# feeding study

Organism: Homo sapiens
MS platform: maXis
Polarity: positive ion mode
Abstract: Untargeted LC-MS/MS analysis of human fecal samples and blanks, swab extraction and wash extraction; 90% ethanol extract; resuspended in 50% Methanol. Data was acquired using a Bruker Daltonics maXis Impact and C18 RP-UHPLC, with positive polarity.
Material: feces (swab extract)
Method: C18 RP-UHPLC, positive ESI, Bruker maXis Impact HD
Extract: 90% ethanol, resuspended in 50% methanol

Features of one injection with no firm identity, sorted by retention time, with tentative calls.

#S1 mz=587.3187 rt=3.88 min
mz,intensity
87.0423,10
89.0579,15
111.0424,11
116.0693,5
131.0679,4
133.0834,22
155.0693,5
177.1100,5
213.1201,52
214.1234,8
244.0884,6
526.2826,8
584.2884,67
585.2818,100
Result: Tentative composition C26H51O14+. This scan alone may not settle the call. Much of the strong signal is not assigned to this ion.

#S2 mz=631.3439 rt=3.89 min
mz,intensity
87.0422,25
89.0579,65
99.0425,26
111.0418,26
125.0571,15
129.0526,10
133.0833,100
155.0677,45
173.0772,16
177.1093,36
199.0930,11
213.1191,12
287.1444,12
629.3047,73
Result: Tentative composition C28H55O15+. This scan alone may not settle the call. Much of the strong signal is not assigned to this ion.

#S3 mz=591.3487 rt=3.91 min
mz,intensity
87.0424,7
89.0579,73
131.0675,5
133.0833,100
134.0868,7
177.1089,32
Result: Ion formula C26H55O14+; adduct and structure open. This scan alone may not settle the call. Much of the strong signal is not assigned to this ion.

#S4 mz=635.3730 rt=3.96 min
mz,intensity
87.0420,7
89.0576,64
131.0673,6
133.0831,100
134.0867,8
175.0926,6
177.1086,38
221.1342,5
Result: By mass alone: 89.0576 C4H9O2+, 87.0420 C4H7O2+. Commonly read as 89.0576 (polyethylene glycol unit), though other structures fit. No formula scored well. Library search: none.

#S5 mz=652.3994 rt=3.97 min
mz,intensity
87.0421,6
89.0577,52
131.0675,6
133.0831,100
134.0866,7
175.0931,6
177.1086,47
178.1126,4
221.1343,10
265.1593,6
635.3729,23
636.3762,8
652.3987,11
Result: Mass differences fit NH3 to 635.3729. By mass alone: 89.0577 C4H9O2+, 87.0421 C4H7O2+. Commonly read as 89.0577 (polyethylene glycol unit), though other structures fit. No formula scored well. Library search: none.

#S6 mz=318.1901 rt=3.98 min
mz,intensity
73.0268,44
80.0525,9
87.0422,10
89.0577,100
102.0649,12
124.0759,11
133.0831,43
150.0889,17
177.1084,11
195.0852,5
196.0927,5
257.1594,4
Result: Tentative composition C15H28NO6+. The call may need more than this one scan. (p = 0.53).
Peak assignments: 73.0268: C3H5O2+; 87.0422: C4H7O2+; 89.0577: C4H9O2+; 150.0889: C9H12NO+; 195.0852: C7H15O6+

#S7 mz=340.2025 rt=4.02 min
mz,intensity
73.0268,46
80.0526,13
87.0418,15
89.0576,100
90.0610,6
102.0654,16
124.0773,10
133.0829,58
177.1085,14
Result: By mass alone: 89.0576 C4H9O2+, 87.0418 C4H7O2+, 73.0268 C3H5O2+. Commonly read as 89.0576 (polyethylene glycol unit), though other structures fit. No formula scored well. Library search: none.

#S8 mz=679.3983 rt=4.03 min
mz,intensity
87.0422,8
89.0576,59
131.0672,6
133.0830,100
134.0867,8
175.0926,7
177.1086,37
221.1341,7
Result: By mass alone: 89.0576 C4H9O2+, 87.0422 C4H7O2+. Commonly read as 89.0576 (polyethylene glycol unit), though other structures fit. No formula scored well. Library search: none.

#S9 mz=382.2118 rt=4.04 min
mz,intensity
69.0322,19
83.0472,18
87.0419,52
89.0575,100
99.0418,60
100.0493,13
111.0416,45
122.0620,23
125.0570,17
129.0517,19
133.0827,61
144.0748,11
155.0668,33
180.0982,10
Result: By mass alone: 89.0575 C4H9O2+, 87.0419 C4H7O2+. Commonly read as 89.0575 (polyethylene glycol unit), though other structures fit. No formula scored well. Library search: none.

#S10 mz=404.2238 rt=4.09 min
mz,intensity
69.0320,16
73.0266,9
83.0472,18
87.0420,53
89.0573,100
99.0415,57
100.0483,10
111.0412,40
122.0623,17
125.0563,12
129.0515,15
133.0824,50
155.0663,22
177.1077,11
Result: By mass alone: 100.0483 C3H6N3O+, 87.0420 C4H7O2+, 73.0266 C3H5O2+. No formula scored well. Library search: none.

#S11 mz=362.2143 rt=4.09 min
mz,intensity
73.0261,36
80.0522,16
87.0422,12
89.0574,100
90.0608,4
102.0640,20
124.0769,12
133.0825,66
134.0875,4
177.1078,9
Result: By mass alone: 124.0769 C7H10NO+, 102.0640 C3H8N3O+, 89.0574 C4H9O2+, 87.0422 C4H7O2+. Commonly read as 89.0574 (polyethylene glycol unit), though other structures fit. No formula scored well. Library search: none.

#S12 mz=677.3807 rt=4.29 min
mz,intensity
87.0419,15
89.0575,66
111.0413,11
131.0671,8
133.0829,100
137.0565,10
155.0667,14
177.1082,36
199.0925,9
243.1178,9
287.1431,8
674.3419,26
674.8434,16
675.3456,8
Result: By mass alone: 89.0575 C4H9O2+, 87.0419 C4H7O2+. Commonly read as 89.0575 (polyethylene glycol unit), though other structures fit. No formula scored well. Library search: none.

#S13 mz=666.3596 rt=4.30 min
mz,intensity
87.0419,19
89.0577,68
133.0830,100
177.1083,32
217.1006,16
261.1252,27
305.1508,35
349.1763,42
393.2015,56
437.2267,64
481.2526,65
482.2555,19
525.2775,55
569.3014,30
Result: By mass alone: 89.0577 C4H9O2+, 87.0419 C4H7O2+. Commonly read as 89.0577 (polyethylene glycol unit), though other structures fit. No formula scored well. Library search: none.

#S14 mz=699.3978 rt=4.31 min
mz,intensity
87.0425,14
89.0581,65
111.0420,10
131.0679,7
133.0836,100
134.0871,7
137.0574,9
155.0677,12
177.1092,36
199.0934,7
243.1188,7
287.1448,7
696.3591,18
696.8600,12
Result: By mass alone: 89.0581 C4H9O2+, 87.0425 C4H7O2+. Commonly read as 89.0581 (polyethylene glycol unit), though other structures fit. No formula scored well. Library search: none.

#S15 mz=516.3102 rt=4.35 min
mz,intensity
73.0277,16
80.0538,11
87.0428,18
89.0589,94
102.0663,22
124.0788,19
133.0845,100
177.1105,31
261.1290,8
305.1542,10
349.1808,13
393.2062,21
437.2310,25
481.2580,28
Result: By mass alone: 89.0589 C4H9O2+, 87.0428 C4H7O2+, 73.0277 C3H5O2+. Commonly read as 89.0589 (polyethylene glycol unit), though other structures fit. No formula scored well. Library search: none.
